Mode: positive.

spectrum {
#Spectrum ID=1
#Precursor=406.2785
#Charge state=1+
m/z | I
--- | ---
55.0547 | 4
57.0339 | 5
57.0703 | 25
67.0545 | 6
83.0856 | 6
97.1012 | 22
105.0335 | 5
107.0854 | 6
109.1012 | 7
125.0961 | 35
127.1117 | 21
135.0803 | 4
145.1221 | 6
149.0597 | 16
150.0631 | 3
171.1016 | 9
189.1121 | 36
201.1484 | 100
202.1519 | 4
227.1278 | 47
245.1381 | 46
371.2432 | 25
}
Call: Tentative composition C20H40NO7+. RT = 4.0 min.
Peak assignments: 57.0339 = C3H5O+; 57.0703 = C4H9+; 67.0545 = C5H7+; 83.0856 = C6H11+; 97.1012 = C7H13+; 105.0335 = C7H5O+; 107.0854 = C8H11+; 109.1012 = C8H13+; 125.0961 = C8H13O+; 127.1117 = C8H15O+; 145.1221 = C8H17O2+; 149.0597 = C9H9O2+; 171.1016 = C9H15O3+; 189.1121 = C9H17O4+; 201.1484 = C11H21O3+; 245.1381 = C12H21O5+; 371.2432 = C20H35O6+ loss of H2O + NH3

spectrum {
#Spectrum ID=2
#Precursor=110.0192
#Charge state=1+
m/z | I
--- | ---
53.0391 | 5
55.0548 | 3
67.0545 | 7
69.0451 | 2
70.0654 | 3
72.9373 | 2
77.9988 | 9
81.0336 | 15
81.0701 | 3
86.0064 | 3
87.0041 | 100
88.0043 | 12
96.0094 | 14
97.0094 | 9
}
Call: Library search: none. No formula scored well. RT = 4.0 min

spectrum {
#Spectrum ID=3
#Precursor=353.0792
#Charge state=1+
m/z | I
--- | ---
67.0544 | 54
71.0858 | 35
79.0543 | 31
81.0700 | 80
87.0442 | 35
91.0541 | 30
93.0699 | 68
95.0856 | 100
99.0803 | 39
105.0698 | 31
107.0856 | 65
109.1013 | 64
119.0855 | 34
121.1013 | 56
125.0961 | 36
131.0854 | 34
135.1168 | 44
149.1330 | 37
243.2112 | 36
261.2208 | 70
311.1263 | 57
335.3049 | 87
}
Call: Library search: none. No formula scored well. By mass alone: 149.1330 C11H17+, 135.1168 C10H15+, 131.0854 C10H11+, 125.0961 C8H13O+, 121.1013 C9H13+, 119.0855 C9H11+, 109.1013 C8H13+, 107.0856 C8H11+, 105.0698 C8H9+, 99.0803 C6H11O+, 95.0856 C7H11+, 93.0699 C7H9+, 91.0541 C7H7+, 87.0442 C4H7O2+, 81.0700 C6H9+, 79.0543 C6H7+, 71.0858 C5H11+, 67.0544 C5H7+. RT = 4.1 min

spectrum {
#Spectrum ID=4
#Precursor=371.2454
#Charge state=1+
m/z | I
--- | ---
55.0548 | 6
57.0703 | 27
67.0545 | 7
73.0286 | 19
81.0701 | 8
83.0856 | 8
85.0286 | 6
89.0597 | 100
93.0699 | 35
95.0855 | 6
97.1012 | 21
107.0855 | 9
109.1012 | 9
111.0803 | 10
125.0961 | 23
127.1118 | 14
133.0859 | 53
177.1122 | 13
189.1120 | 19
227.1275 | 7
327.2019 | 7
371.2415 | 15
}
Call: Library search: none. No formula scored well. By mass alone: 133.0859 C6H13O3+, 127.1118 C8H15O+, 125.0961 C8H13O+, 111.0803 C7H11O+, 109.1012 C8H13+, 107.0855 C8H11+, 97.1012 C7H13+, 95.0855 C7H11+, 93.0699 C7H9+, 89.0597 C4H9O2+, 85.0286 C4H5O2+, 83.0856 C6H11+, 81.0701 C6H9+, 73.0286 C3H5O2+, 67.0545 C5H7+, 57.0703 C4H9+, 55.0548 C4H7+. RT = 4.1 min

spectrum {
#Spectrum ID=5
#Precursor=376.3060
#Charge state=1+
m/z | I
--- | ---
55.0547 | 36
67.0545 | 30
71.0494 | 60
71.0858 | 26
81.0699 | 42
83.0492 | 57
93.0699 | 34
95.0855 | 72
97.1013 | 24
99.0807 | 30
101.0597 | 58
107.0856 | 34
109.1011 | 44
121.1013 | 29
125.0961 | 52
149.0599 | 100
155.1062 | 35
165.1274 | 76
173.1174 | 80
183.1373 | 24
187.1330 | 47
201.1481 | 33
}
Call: Likely formula C20H38O5 ([M+NH4]+, ion C20H42NO5+). This scan alone may not settle the call. Estimated probability 0.71. RT = 4.1 min.
Peak assignments: 55.0547 = C4H7+; 67.0545 = C5H7+; 71.0494 = C4H7O+; 71.0858 = C5H11+; 81.0699 = C6H9+; 83.0492 = C5H7O+; 93.0699 = C7H9+; 95.0855 = C7H11+; 97.1013 = C7H13+; 99.0807 = C6H11O+; 101.0597 = C5H9O2+; 107.0856 = C8H11+; 109.1011 = C8H13+; 121.1013 = C9H13+; 125.0961 = C8H13O+; 149.0599 = C9H9O2+; 155.1062 = C9H15O2+; 165.1274 = C11H17O+; 173.1174 = C9H17O3+; 183.1373 = C11H19O2+; 187.1330 = C10H19O3+; 201.1481 = C11H21O3+

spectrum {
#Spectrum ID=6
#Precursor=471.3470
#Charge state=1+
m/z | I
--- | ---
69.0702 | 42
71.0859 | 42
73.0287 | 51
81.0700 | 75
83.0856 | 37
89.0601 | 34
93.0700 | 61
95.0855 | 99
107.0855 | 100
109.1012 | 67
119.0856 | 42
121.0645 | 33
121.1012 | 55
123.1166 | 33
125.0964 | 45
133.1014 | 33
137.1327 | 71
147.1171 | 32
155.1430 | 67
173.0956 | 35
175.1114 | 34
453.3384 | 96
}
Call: Likely formula C30H46O4 ([M+H]+, ion C30H47O4+). Estimated probability 0.87. RT = 4.1 min.
Peak assignments: 69.0702 = C5H9+; 71.0859 = C5H11+; 73.0287 = C3H5O2+; 81.0700 = C6H9+; 83.0856 = C6H11+; 93.0700 = C7H9+; 95.0855 = C7H11+; 107.0855 = C8H11+; 109.1012 = C8H13+; 119.0856 = C9H11+; 121.0645 = C8H9O+; 121.1012 = C9H13+; 123.1166 = C9H15+; 125.0964 = C8H13O+; 133.1014 = C10H13+; 137.1327 = C10H17+; 147.1171 = C11H15+; 155.1430 = C10H19O+; 173.0956 = C12H13O+; 175.1114 = C12H15O+

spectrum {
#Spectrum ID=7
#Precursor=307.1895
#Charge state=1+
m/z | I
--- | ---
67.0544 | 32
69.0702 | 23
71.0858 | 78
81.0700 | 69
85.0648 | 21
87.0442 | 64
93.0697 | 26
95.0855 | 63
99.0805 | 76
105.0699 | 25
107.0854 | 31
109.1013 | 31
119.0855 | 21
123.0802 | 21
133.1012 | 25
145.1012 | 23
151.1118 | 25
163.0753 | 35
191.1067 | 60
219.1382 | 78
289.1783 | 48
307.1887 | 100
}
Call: Tentatively the lipid FA 18:5;O2 (C18H26O4, [M+H]+). Estimated probability 0.50. RT = 4.1 min.
Peak assignments: 67.0544 = C5H7+; 69.0702 = C5H9+; 71.0858 = C5H11+; 81.0700 = C6H9+; 85.0648 = C5H9O+; 87.0442 = C4H7O2+; 93.0697 = C7H9+; 95.0855 = C7H11+; 99.0805 = C6H11O+; 105.0699 = C8H9+; 107.0854 = C8H11+; 109.1013 = C8H13+; 119.0855 = C9H11+; 123.0802 = C8H11O+; 133.1012 = C10H13+; 145.1012 = C11H13+; 151.1118 = C10H15O+; 163.0753 = C10H11O2+; 191.1067 = C12H15O2+; 219.1382 = C14H19O2+ loss of C4H8O2; 307.1887 = C18H27O4+ (precursor)

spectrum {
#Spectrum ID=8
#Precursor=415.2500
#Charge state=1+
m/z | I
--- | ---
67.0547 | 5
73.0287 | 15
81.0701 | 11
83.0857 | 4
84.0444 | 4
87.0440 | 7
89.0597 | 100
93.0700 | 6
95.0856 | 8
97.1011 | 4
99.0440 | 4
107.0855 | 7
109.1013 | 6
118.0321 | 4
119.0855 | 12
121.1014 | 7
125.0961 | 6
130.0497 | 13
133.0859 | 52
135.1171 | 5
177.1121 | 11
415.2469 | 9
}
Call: Tentative composition C22H39O5S+. May be an in-source fragment. Estimated probability 0.77. RT = 4.1 min.
Peak assignments: 67.0547 = C5H7+; 73.0287 = C3H5O2+; 81.0701 = C6H9+; 83.0857 = C6H11+; 87.0440 = C4H7O2+; 93.0700 = C7H9+; 95.0856 = C7H11+; 97.1011 = C7H13+; 99.0440 = C5H7O2+; 107.0855 = C8H11+; 109.1013 = C8H13+; 119.0855 = C9H11+; 121.1014 = C9H13+; 125.0961 = C8H13O+; 135.1171 = C10H15+; 415.2469 = C22H39O5S+ (precursor)

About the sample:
Source given for the study: environmental samples
Mass spectrometer: Q Exactive
Preparation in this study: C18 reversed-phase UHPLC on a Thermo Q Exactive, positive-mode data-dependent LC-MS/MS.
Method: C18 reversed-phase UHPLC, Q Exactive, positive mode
Dataset: EMP 500 Metabolomics
